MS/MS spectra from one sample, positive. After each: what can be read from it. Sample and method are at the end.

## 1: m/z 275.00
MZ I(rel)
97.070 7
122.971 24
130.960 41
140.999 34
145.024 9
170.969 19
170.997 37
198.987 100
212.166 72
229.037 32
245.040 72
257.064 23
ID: Likely inorganic or metal-containing ion. A better scan would help confirm this. Eluted at 383 s.

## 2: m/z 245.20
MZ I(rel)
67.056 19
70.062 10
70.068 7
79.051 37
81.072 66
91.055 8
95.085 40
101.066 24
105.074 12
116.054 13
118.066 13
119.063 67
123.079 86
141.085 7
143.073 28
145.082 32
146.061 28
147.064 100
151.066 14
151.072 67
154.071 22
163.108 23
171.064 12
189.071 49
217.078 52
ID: Likely inorganic or metal-containing ion. A better scan would help confirm this. Eluted at 383 s.

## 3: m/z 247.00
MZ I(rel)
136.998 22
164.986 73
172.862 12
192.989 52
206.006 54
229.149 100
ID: Likely inorganic or metal-containing ion. A better scan would help confirm this. Eluted at 383 s.

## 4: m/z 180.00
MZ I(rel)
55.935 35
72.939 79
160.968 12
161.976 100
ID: Likely inorganic or metal-containing ion. Eluted at 383 s.

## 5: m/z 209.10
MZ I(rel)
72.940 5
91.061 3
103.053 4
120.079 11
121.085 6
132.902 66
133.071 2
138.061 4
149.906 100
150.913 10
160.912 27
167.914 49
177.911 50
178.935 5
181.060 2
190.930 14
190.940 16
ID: Likely inorganic or metal-containing ion. Eluted at 383 s.

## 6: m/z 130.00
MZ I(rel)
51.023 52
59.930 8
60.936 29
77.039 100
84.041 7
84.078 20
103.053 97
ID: Likely inorganic or metal-containing ion. A better scan would help confirm this. Eluted at 383 s.

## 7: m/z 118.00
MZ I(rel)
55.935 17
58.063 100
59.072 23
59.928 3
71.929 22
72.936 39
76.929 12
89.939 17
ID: Likely inorganic or metal-containing ion. Eluted at 382 s.

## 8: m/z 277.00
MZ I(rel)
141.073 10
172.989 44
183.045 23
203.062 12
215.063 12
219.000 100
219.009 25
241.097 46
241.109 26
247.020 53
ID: Likely inorganic or metal-containing ion. A better scan would help confirm this. Eluted at 382 s.

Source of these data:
Source: Mus musculus
Mass spectrometer: ABI Sciex 5600 TripleTOF
Preparation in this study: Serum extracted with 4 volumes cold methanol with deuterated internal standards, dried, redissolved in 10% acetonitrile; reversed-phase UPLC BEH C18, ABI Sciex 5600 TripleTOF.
Genotype: Ahr knockout (Ahr-/-)
Material: serum
Treatment: none (chow diet)
Dataset: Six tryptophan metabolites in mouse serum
